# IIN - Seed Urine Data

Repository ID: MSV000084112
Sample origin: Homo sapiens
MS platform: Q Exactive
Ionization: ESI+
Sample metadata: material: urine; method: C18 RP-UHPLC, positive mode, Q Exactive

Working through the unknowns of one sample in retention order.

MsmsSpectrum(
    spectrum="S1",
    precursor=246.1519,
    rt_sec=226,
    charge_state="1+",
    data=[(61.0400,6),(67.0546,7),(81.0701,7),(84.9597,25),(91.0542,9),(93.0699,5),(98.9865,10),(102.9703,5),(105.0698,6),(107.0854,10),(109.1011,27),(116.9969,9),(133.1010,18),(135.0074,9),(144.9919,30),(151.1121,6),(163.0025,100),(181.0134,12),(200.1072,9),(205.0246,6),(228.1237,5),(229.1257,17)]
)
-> Best ion formula, uncertain: C12H24NO2S+. This ion alone may not settle the call. Much of the strong signal is not assigned to this ion.

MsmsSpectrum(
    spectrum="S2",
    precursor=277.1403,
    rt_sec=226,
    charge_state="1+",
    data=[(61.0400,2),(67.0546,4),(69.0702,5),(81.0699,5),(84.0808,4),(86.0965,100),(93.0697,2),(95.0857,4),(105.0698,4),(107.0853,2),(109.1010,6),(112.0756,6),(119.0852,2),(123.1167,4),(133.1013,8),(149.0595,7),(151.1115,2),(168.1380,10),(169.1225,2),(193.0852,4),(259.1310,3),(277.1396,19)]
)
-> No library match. Tentative formulas, best first: C11H21N2O6+ (97% of fragment height); C12H25N2OS2+ (84% of fragment height). Top candidate: [M+H]+ of C11H20N2O6. Under C11H21N2O6+: fragment formulas: 168.1380 C10H18NO+, 149.0595 C9H9O2+, 133.1013 C10H13+, 112.0756 C6H10NO+, 109.1010 C8H13+, 105.0698 C8H9+, 86.0965 C5H12N+, 81.0699 C6H9+, 69.0702 C5H9+, 67.0546 C5H7+.

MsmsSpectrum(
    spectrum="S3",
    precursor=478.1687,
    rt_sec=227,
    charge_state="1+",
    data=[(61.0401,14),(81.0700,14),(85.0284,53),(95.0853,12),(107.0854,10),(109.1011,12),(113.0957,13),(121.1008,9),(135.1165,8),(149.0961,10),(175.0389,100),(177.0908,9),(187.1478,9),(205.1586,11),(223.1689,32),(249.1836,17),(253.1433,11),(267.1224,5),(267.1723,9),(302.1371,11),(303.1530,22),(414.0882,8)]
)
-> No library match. No formula scored well. Mass differences fit C6H8O6 to 302.1371. Small ions: 149.0961 C10H13O+, 135.1165 C10H15+, 121.1008 C9H13+, 109.1011 C8H13+, 107.0854 C8H11+, 95.0853 C7H11+, 85.0284 C4H5O2+, 81.0700 C6H9+.

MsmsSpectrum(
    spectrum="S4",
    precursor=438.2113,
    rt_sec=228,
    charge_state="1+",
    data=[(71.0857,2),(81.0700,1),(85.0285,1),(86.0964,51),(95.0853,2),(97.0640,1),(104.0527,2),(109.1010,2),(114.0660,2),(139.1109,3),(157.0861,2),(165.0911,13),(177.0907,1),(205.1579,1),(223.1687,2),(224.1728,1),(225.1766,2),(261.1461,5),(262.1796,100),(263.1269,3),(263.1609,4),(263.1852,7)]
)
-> Ion C22H32NO8+, likely [M+H]+ of C22H31NO8; structure open. Estimated probability 0.83.
Ranked candidates for C22H31NO8 [M+H]+: CCCN1CCCC2Cc3c(ccc(O)c3OC3OC(C(=O)O)C(O)C(O)C3O)CC21: 0.38; CCCN1CCCC2Cc3c(ccc(OC4OC(C(=O)O)C(O)C(O)C4O)c3O)CC21: 0.12; not listed: 0.50
Fragment ions: 262.1796 = C16H24NO2+; 165.0911 = C10H13O2+; 86.0964 = C5H12N+

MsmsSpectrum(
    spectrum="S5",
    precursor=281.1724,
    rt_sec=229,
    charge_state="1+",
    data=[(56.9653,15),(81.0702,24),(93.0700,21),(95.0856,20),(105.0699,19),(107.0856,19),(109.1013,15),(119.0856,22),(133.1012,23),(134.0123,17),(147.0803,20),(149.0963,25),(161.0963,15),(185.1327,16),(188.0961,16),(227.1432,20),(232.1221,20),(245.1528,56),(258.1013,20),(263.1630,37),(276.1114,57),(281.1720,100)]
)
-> Ion formula C14H26NaO4+; adduct and structure open. This ion alone may not settle the call. Estimated probability 0.94.
Fragment ions: 281.1720 = precursor; 185.1327 = C14H17+; 161.0963 = C11H13O+; 149.0963 = C10H13O+; 147.0803 = C10H11O+; 133.1012 = C10H13+; 119.0856 = C9H11+; 109.1013 = C8H13+; 107.0856 = C8H11+; 105.0699 = C8H9+; 95.0856 = C7H11+; 93.0700 = C7H9+; 81.0702 = C6H9+

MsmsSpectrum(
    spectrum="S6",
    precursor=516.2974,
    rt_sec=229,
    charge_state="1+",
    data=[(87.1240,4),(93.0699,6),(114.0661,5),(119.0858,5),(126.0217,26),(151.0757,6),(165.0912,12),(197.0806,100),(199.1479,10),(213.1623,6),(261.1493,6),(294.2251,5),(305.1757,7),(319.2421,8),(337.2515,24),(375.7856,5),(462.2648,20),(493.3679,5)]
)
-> Best ion formula, uncertain: C26H46NO7S+. Likely class: Steroids and steroid derivatives. Estimated probability 0.86.
Ranked candidates for C26H45NO7S [M+H]+: CC(CCC(=O)NCCS(=O)(=O)O)C1CCC2C3(O)CCC4CC(O)CCC4(C)C3CC(O)C12C: 0.13; CC(CCC(=O)NCCS(=O)(=O)O)C1CCC2C3CC(O)C4CC(O)CCC4(C)C3CC(O)C12C: 0.08; taurohyocholic acid, CC(CCC(=O)NCCS(=O)(=O)O)C1CCC2C3C(O)C(O)C4CC(O)CCC4(C)C3CCC12C: 0.06; not listed: 0.73
Fragment ions: 337.2515 = C24H33O+; 319.2421 = C24H31+; 305.1757 = C18H25O4+; 294.2251 = C18H32NS+; 261.1493 = C16H21O3+; 199.1479 = C15H19+; 197.0806 = C10H13O4+; 165.0912 = C10H13O2+; 151.0757 = C9H11O2+; 126.0217 = C2H8NO3S+; 119.0858 = C9H11+; 93.0699 = C7H9+

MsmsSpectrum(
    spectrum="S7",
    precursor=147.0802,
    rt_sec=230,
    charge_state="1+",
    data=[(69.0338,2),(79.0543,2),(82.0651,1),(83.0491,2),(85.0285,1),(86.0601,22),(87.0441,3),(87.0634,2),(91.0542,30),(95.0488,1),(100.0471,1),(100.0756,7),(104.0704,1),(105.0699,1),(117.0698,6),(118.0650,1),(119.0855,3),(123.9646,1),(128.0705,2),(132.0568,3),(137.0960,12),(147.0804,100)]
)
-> [M+H-H2O]+ of C10H12O2; best candidate, uncertain: 4-Isopropylbenzoic acid, CC(C)c1ccc(C(=O)O)cc1.

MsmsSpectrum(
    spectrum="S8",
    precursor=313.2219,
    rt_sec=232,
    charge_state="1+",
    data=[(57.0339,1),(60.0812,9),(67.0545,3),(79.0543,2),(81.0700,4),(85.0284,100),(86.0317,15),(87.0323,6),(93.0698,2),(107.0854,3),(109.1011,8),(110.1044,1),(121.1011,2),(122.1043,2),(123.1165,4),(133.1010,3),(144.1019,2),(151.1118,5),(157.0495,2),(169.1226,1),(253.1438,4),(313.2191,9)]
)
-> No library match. No formula scored well. Small ions: 109.1011 C8H13+, 85.0284 C4H5O2+, 60.0812 C3H10N+. Often a marker: 85.0284 (the acylcarnitine marker); isomers are possible.

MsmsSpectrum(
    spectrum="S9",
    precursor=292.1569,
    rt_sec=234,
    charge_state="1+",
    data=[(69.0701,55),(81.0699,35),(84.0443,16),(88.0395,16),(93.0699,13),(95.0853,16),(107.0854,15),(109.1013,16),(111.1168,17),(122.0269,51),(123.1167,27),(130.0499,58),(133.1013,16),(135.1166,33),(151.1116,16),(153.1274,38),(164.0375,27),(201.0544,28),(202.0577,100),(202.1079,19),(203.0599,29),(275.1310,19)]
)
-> Best ion formula, uncertain: C13H26NO4S+. Estimated probability 0.78.
Fragment ions: 275.1310 = C13H23O4S+; 202.1079 = C9H16NO4+; 164.0375 = C5H10NO3S+; 153.1274 = C10H17O+; 151.1116 = C10H15O+; 135.1166 = C10H15+; 133.1013 = C10H13+; 130.0499 = C5H8NO3+; 123.1167 = C9H15+; 122.0269 = C3H8NO2S+; 111.1168 = C8H15+; 109.1013 = C8H13+; 107.0854 = C8H11+; 95.0853 = C7H11+; 93.0699 = C7H9+; 88.0395 = C3H6NO2+; 84.0443 = C4H6NO+; 81.0699 = C6H9+; 69.0701 = C5H9+

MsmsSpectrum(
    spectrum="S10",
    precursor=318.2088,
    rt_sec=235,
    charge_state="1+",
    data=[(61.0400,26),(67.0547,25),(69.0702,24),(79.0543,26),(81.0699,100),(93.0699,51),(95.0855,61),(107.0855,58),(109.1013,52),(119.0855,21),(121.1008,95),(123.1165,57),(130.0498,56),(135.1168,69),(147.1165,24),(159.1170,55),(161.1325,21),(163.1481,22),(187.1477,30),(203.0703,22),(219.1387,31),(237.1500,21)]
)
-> Best ion formula, uncertain: C16H32NO3S+. A better scan would help confirm this. Estimated probability 0.86.
Fragment ions: 187.1477 = C14H19+; 163.1481 = C12H19+; 161.1325 = C12H17+; 159.1170 = C12H15+; 147.1165 = C11H15+; 135.1168 = C10H15+; 123.1165 = C9H15+; 121.1008 = C9H13+; 119.0855 = C9H11+; 109.1013 = C8H13+; 107.0855 = C8H11+; 95.0855 = C7H11+; 93.0699 = C7H9+; 81.0699 = C6H9+; 79.0543 = C6H7+; 69.0702 = C5H9+; 67.0547 = C5H7+

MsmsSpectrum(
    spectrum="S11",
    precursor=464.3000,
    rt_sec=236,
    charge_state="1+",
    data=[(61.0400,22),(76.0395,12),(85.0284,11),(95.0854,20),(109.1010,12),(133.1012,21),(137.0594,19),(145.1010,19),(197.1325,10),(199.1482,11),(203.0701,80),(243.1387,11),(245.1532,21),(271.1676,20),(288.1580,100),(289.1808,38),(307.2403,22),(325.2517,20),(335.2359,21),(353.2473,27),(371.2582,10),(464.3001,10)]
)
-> Ion C26H42NO6+, likely [M+H]+ of C26H41NO6; structure open. Likely class: Steroids and steroid derivatives. Estimated probability 0.94.
Ranked candidates for C26H41NO6 [M+H]+: CC(CCC(=O)NCC(=O)O)C1CCC2C3C(O)CC4CC(O)CCC4(C)C3CC(=O)C12C (in silico): 0.15; not listed: 0.85
Fragment ions: 464.3001 = precursor; 371.2582 = C24H35O3+; 353.2473 = C24H33O2+; 335.2359 = C24H31O+; 325.2517 = C23H33O+; 289.1808 = C18H25O3+; 245.1532 = C16H21O2+; 243.1387 = C16H19O2+; 203.0701 = C12H11O3+; 199.1482 = C15H19+; 197.1325 = C15H17+; 145.1010 = C11H13+; 137.0594 = C8H9O2+; 133.1012 = C10H13+; 109.1010 = C8H13+; 95.0854 = C7H11+; 85.0284 = C4H5O2+; 76.0395 = C2H6NO2+

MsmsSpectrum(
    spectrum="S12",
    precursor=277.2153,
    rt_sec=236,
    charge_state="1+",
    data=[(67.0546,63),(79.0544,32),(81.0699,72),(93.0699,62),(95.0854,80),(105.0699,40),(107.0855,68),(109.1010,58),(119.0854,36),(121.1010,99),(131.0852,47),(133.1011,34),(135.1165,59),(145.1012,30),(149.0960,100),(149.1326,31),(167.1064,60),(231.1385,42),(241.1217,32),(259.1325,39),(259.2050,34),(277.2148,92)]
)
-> Ion formula C18H29O2+; adduct and structure open. A better scan would help confirm this. Estimated probability 0.90.
Fragment ions: 277.2148 = precursor; 259.2050 = C18H27O+; 167.1064 = C10H15O2+; 149.1326 = C11H17+; 149.0960 = C10H13O+; 145.1012 = C11H13+; 135.1165 = C10H15+; 133.1011 = C10H13+; 131.0852 = C10H11+; 121.1010 = C9H13+; 119.0854 = C9H11+; 109.1010 = C8H13+; 107.0855 = C8H11+; 105.0699 = C8H9+; 95.0854 = C7H11+; 93.0699 = C7H9+; 81.0699 = C6H9+; 79.0544 = C6H7+; 67.0546 = C5H7+

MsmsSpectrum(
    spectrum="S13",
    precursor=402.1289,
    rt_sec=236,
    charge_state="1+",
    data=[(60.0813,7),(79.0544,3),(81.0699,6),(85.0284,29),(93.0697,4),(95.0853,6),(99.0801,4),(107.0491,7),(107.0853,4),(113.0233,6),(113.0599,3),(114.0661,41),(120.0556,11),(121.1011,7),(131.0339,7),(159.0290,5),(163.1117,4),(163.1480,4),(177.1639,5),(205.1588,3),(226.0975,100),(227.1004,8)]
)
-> Best ion formula, uncertain: C19H20N3O7+. Estimated probability 0.61.
Fragment ions: 226.0975 = C13H12N3O+; 163.1117 = C11H15O+; 159.0290 = C6H7O5+; 131.0339 = C5H7O4+; 121.1011 = C9H13+; 120.0556 = C6H6N3+; 114.0661 = C4H8N3O+; 113.0233 = C5H5O3+; 107.0853 = C8H11+; 107.0491 = C7H7O+; 95.0853 = C7H11+; 93.0697 = C7H9+; 85.0284 = C4H5O2+; 81.0699 = C6H9+; 60.0813 = C3H10N+

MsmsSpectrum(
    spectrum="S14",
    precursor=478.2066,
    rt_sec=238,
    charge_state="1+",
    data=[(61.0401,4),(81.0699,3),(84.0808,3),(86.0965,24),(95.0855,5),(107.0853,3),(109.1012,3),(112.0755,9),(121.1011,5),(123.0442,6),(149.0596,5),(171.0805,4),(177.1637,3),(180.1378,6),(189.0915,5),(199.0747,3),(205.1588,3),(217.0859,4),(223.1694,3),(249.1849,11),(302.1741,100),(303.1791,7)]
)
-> Ion C24H32NO9+, likely [M+H]+ of C24H31NO9; structure open. Estimated probability 0.85.
Fragment ions: 302.1741 = C18H24NO3+; 249.1849 = C16H25O2+; 217.0859 = C13H13O3+; 189.0915 = C12H13O2+; 180.1378 = C11H18NO+; 171.0805 = C12H11O+; 149.0596 = C9H9O2+; 123.0442 = C7H7O2+; 121.1011 = C9H13+; 112.0755 = C6H10NO+; 95.0855 = C7H11+; 86.0965 = C5H12N+

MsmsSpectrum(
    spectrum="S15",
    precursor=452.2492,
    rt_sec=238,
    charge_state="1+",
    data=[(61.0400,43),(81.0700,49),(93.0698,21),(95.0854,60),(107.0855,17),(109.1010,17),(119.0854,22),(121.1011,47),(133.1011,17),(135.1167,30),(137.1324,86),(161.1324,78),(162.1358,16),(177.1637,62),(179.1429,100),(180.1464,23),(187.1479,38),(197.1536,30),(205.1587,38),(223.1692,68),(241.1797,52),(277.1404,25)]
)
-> Ion C20H38NO10+, likely [M+NH4]+ of C20H34O10; structure open. A better scan would help confirm this. Estimated probability 0.82.
Fragment ions: 241.1797 = C14H25O3+; 223.1692 = C14H23O2+; 205.1587 = C14H21O+; 197.1536 = C12H21O2+; 187.1479 = C14H19+; 179.1429 = C12H19O+; 177.1637 = C13H21+; 161.1324 = C12H17+; 137.1324 = C10H17+; 135.1167 = C10H15+; 133.1011 = C10H13+; 121.1011 = C9H13+; 119.0854 = C9H11+; 109.1010 = C8H13+; 107.0855 = C8H11+; 95.0854 = C7H11+; 93.0698 = C7H9+; 81.0700 = C6H9+

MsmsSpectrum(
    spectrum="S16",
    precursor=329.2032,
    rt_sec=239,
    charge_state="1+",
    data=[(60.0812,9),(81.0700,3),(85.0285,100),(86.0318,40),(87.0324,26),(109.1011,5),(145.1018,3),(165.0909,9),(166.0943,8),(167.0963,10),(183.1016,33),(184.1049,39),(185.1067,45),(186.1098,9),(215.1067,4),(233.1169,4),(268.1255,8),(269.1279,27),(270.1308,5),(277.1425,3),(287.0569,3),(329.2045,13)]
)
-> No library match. No formula scored well. Small ions: 85.0285 C4H5O2+, 60.0812 C3H10N+. Often a marker: 85.0285 (the acylcarnitine marker); isomers are possible.

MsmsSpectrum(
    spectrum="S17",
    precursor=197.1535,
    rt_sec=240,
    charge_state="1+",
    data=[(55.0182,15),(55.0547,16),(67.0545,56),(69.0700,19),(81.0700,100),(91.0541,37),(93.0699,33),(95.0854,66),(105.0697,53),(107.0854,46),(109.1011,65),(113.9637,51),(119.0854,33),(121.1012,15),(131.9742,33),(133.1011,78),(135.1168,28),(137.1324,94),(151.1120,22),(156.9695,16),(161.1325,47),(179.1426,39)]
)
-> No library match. No formula scored well. Mass differences fit H2O to 179.1426, 2 H2O to 161.1325, C2H6O to 151.1120, C2H4O2 to 137.1324. Small ions: 151.1120 C10H15O+, 137.1324 C10H17+, 135.1168 C10H15+, 121.1012 C9H13+, 109.1011 C8H13+, 107.0854 C8H11+, 95.0854 C7H11+, 93.0699 C7H9+, 81.0700 C6H9+, 69.0700 C5H9+, 67.0545 C5H7+, 55.0547 C4H7+, 55.0182 C3H3O+.

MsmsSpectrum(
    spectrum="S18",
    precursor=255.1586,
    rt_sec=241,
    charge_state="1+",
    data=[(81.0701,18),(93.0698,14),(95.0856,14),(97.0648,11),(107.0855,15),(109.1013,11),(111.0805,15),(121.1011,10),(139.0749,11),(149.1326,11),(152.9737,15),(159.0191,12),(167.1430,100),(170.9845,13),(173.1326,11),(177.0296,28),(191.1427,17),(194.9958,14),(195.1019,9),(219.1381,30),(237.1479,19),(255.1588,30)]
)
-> Ion C14H23O4+, likely [M+H]+ of C14H22O4; structure open. Estimated probability 0.73.
Fragment ions: 255.1588 = precursor; 237.1479 = C14H21O3+; 219.1381 = C14H19O2+; 195.1019 = C11H15O3+; 191.1427 = C13H19O+; 173.1326 = C13H17+; 167.1430 = C11H19O+; 149.1326 = C11H17+; 139.0749 = C8H11O2+; 121.1011 = C9H13+; 111.0805 = C7H11O+; 109.1013 = C8H13+; 107.0855 = C8H11+; 97.0648 = C6H9O+; 95.0856 = C7H11+; 93.0698 = C7H9+; 81.0701 = C6H9+

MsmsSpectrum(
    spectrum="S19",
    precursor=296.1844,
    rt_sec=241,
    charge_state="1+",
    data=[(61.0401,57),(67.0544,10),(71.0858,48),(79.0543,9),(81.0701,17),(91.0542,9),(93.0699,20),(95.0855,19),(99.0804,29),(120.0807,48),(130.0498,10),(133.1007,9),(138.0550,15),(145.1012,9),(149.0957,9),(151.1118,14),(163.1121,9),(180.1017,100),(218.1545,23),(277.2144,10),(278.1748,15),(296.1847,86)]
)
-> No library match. No formula scored well. Mass differences fit H2O to 278.1748. Small ions: 163.1121 C11H15O+, 151.1118 C10H15O+, 145.1012 C11H13+, 138.0550 C7H8NO2+, 133.1007 C10H13+, 130.0498 C5H8NO3+, 120.0807 C8H10N+, 99.0804 C6H11O+, 95.0855 C7H11+, 93.0699 C7H9+, 91.0542 C7H7+, 81.0701 C6H9+, 79.0543 C6H7+, 71.0858 C5H11+, 67.0544 C5H7+. Often a marker: 120.0807 (phenylalanine immonium); isomers are possible.

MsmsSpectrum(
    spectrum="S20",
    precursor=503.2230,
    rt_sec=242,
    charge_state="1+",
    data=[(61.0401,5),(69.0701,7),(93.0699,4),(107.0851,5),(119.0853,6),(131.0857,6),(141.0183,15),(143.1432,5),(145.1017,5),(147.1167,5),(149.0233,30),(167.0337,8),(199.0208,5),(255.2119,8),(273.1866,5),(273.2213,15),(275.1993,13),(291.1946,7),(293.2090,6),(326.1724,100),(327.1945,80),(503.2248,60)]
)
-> Ion C25H36NaO9+, likely [M+Na]+ of C25H36O9; structure open. A better scan would help confirm this. Estimated probability 0.78.
Fragment ions: 503.2248 = precursor; 327.1945 = C21H27O3+; 326.1724 = C17H26O6+•; 293.2090 = C16H30NaO3+; 291.1946 = C18H27O3+; 275.1993 = C18H27O2+; 273.2213 = C19H29O+; 199.0208 = C6H8NaO6+; 167.0337 = C8H7O4+; 149.0233 = C8H5O3+; 147.1167 = C11H15+; 145.1017 = C11H13+; 143.1432 = C9H19O+; 141.0183 = C6H5O4+; 131.0857 = C10H11+; 119.0853 = C9H11+; 107.0851 = C8H11+; 69.0701 = C5H9+

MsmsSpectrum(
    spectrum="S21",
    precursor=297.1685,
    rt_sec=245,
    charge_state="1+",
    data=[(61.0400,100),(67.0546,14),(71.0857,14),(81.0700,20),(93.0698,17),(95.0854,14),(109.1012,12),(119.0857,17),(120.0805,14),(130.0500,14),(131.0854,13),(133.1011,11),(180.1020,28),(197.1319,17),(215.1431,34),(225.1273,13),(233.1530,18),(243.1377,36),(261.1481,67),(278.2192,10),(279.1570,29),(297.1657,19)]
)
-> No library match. No formula scored well. Mass differences fit 2 H2O to 261.1481, 3 H2O to 243.1377, CH2O2 + H2O to 233.1530. Small ions: 133.1011 C10H13+, 131.0854 C10H11+, 120.0805 C8H10N+, 119.0857 C9H11+, 109.1012 C8H13+, 95.0854 C7H11+, 93.0698 C7H9+, 81.0700 C6H9+, 71.0857 C5H11+, 67.0546 C5H7+.

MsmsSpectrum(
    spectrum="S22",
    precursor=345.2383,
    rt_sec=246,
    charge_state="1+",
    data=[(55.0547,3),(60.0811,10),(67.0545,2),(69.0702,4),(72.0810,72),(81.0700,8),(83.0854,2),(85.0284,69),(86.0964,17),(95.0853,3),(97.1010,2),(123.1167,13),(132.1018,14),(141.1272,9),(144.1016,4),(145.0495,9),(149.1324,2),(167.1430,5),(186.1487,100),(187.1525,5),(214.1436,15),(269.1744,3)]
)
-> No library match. Tentative formulas, best first: C17H33N2O5+ (97% of fragment height). Top candidate: [M+H]+ of C17H32N2O5. Under C17H33N2O5+: assigned ions: 214.1436 C11H20NO3+, 186.1487 C10H20NO2+, 167.1430 C11H19O+, 145.0495 C6H9O4+, 141.1272 C9H17O+, 132.1018 C6H14NO2+, 123.1167 C9H15+, 86.0964 C5H12N+, 85.0284 C4H5O2+, 81.0700 C6H9+, 72.0810 C4H10N+, 60.0811 C3H10N+.
